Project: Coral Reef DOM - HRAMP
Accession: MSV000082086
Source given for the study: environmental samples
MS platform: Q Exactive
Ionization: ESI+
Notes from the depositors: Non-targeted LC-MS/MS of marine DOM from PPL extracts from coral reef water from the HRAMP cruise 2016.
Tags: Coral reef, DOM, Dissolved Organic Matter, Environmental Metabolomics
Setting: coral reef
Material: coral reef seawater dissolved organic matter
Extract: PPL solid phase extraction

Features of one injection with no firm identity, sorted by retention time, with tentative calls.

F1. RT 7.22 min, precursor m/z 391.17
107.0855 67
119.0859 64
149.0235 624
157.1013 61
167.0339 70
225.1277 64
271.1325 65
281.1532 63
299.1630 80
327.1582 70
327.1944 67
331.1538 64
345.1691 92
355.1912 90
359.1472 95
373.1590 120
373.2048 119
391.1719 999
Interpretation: By mass alone: 157.1013 C12H13+, 119.0859 C9H11+, 107.0855 C8H11+.

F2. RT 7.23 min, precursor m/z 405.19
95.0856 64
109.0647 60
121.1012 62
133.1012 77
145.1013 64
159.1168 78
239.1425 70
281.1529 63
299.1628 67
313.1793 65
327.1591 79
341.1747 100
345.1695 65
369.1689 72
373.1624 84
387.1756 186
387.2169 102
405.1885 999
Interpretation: By mass alone: 159.1168 C12H15+, 145.1013 C11H13+, 133.1012 C10H13+, 121.1012 C9H13+, 109.0647 C7H9O+, 95.0856 C7H11+.

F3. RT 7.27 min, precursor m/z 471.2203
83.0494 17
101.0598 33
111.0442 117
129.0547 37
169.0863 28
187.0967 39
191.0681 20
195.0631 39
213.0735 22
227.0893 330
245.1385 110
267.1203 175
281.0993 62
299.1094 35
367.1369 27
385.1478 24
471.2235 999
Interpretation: By mass alone: 129.0547 C6H9O3+, 111.0442 C6H7O2+, 101.0598 C5H9O2+, 83.0494 C5H7O+.

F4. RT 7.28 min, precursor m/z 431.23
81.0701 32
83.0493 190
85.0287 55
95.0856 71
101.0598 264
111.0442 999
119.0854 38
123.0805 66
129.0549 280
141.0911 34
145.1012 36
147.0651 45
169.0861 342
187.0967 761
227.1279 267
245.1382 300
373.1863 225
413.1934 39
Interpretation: By mass alone: 129.0549 C6H9O3+, 123.0805 C8H11O+, 111.0442 C6H7O2+, 101.0598 C5H9O2+, 95.0856 C7H11+, 85.0287 C4H5O2+, 83.0493 C5H7O+.

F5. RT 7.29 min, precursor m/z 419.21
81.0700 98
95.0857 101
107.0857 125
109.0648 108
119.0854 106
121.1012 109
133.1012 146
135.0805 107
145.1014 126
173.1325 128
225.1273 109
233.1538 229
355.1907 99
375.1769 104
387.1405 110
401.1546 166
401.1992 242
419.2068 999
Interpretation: By mass alone: 173.1325 C13H17+, 145.1014 C11H13+, 135.0805 C9H11O+, 133.1012 C10H13+, 121.1012 C9H13+, 119.0854 C9H11+, 109.0648 C7H9O+, 107.0857 C8H11+, 95.0857 C7H11+, 81.0700 C6H9+.

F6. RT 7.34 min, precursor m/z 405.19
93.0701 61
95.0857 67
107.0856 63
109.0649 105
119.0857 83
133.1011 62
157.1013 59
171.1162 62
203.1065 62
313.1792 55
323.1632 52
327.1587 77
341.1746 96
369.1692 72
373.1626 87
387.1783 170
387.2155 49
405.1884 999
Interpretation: By mass alone: 171.1162 C13H15+, 157.1013 C12H13+, 133.1011 C10H13+, 119.0857 C9H11+, 109.0649 C7H9O+, 107.0856 C8H11+, 95.0857 C7H11+, 93.0701 C7H9+.

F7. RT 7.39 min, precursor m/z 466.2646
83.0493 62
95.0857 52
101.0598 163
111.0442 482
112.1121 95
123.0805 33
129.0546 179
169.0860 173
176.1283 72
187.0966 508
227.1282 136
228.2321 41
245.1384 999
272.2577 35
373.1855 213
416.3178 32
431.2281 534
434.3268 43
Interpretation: By mass alone: 129.0546 C6H9O3+, 112.1121 C7H14N+, 111.0442 C6H7O2+, 101.0598 C5H9O2+, 95.0857 C7H11+, 83.0493 C5H7O+.

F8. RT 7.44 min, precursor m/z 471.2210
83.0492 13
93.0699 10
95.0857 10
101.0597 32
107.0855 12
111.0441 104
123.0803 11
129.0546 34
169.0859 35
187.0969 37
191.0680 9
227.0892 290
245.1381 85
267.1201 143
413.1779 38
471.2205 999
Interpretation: By mass alone: 129.0546 C6H9O3+, 111.0441 C6H7O2+, 101.0597 C5H9O2+.

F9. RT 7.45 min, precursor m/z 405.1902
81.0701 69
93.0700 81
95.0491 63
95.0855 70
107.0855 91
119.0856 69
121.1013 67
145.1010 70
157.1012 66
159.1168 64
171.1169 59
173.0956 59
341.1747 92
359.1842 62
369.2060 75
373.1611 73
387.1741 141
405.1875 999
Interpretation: By mass alone: 171.1169 C13H15+, 159.1168 C12H15+, 157.1012 C12H13+, 145.1010 C11H13+, 121.1013 C9H13+, 119.0856 C9H11+, 107.0855 C8H11+, 95.0855 C7H11+, 95.0491 C6H7O+, 93.0700 C7H9+, 81.0701 C6H9+.

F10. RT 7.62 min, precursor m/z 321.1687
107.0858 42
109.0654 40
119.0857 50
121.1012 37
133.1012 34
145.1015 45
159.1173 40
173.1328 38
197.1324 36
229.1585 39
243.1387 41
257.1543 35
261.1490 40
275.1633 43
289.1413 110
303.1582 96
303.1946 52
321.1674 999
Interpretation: By mass alone: 173.1328 C13H17+, 159.1173 C12H15+, 145.1015 C11H13+, 133.1012 C10H13+, 121.1012 C9H13+, 119.0857 C9H11+, 109.0654 C7H9O+, 107.0858 C8H11+.

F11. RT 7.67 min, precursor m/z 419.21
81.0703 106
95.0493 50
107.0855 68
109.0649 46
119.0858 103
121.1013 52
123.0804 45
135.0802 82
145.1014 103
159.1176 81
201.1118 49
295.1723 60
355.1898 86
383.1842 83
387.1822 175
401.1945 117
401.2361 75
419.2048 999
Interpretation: By mass alone: 159.1176 C12H15+, 145.1014 C11H13+, 123.0804 C8H11O+, 121.1013 C9H13+, 119.0858 C9H11+, 109.0649 C7H9O+, 107.0855 C8H11+, 95.0493 C6H7O+, 81.0703 C6H9+.

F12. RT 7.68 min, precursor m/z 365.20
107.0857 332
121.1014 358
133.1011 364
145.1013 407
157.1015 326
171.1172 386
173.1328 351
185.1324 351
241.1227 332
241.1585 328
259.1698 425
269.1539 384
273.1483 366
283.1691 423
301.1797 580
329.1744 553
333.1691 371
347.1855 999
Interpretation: Probably not a sample metabolite as such: calcium adduct ion, CaC16H36NO3Cl+. A better scan would help confirm this. Estimated probability 0.69.

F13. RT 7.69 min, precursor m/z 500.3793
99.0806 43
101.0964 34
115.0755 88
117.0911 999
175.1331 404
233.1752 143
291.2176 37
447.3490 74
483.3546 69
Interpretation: By mass alone: 117.0911 C6H13O2+, 115.0755 C6H11O2+.

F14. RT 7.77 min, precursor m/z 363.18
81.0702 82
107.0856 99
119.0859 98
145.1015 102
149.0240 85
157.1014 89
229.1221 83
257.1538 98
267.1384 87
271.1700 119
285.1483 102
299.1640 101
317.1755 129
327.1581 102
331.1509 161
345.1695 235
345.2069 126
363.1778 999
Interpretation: By mass alone: 157.1014 C12H13+, 145.1015 C11H13+, 119.0859 C9H11+, 107.0856 C8H11+, 81.0702 C6H9+.

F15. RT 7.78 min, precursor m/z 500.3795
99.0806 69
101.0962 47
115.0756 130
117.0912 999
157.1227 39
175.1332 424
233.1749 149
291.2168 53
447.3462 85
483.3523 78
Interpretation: By mass alone: 117.0912 C6H13O2+, 115.0756 C6H11O2+, 99.0806 C6H11O+.

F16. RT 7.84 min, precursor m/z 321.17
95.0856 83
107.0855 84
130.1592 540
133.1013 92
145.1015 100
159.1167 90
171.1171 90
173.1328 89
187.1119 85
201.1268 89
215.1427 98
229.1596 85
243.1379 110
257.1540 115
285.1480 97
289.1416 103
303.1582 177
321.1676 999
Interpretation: By mass alone: 173.1328 C13H17+, 171.1171 C13H15+, 159.1167 C12H15+, 145.1015 C11H13+, 133.1013 C10H13+, 130.1592 C8H20N+, 107.0855 C8H11+, 95.0856 C7H11+.

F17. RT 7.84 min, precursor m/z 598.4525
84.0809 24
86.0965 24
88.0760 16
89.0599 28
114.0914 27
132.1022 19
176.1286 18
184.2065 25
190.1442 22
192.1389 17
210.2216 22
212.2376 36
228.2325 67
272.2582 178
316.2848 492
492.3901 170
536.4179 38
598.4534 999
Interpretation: By mass alone: 114.0914 C6H12NO+, 89.0599 C4H9O2+.

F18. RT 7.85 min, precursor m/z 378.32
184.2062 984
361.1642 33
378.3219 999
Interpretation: No confident match or formula.

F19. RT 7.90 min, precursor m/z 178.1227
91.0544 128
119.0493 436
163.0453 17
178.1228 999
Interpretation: By mass alone: 91.0544 C7H7+. Commonly read as 91.0544 (benzyl or tropylium), though other structures fit.

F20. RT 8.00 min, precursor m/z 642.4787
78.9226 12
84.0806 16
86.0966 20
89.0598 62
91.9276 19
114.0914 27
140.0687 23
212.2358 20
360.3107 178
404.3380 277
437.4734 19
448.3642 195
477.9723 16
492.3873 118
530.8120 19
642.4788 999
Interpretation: By mass alone: 114.0914 C6H12NO+, 89.0598 C4H9O2+, 86.0966 C5H12N+, 84.0806 C5H10N+. Commonly read as 89.0598 (polyethylene glycol unit), though other structures fit.

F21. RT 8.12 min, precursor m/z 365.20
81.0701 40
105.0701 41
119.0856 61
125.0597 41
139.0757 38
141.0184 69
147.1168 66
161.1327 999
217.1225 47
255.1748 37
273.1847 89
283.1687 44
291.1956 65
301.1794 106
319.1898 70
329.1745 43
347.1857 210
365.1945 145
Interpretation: By mass alone: 161.1327 C12H17+, 147.1168 C11H15+, 141.0184 C6H5O4+, 119.0856 C9H11+.

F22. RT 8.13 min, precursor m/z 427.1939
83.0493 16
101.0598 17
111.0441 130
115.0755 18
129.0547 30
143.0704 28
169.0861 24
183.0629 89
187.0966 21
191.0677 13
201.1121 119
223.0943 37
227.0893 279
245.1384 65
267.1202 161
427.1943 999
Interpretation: By mass alone: 143.0704 C7H11O3+, 129.0547 C6H9O3+, 115.0755 C6H11O2+, 111.0441 C6H7O2+, 101.0598 C5H9O2+, 83.0493 C5H7O+.

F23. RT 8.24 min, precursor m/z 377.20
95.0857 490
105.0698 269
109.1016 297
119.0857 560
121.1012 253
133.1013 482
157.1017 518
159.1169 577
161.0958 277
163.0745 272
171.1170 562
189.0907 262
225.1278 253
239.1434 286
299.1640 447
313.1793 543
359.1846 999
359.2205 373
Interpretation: By mass alone: 171.1170 C13H15+, 159.1169 C12H15+, 157.1017 C12H13+, 133.1013 C10H13+, 121.1012 C9H13+, 119.0857 C9H11+, 109.1016 C8H13+, 105.0698 C8H9+, 95.0857 C7H11+.

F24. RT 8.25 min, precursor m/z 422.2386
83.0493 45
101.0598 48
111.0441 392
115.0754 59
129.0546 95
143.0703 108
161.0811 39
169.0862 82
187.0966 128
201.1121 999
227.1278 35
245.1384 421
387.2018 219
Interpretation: By mass alone: 143.0703 C7H11O3+, 129.0546 C6H9O3+, 115.0754 C6H11O2+, 111.0441 C6H7O2+.

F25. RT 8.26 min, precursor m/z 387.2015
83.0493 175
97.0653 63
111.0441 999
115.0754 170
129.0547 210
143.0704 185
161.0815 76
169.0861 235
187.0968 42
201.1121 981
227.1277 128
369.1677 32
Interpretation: By mass alone: 143.0704 C7H11O3+, 129.0547 C6H9O3+, 115.0754 C6H11O2+, 111.0441 C6H7O2+, 97.0653 C6H9O+, 83.0493 C5H7O+.
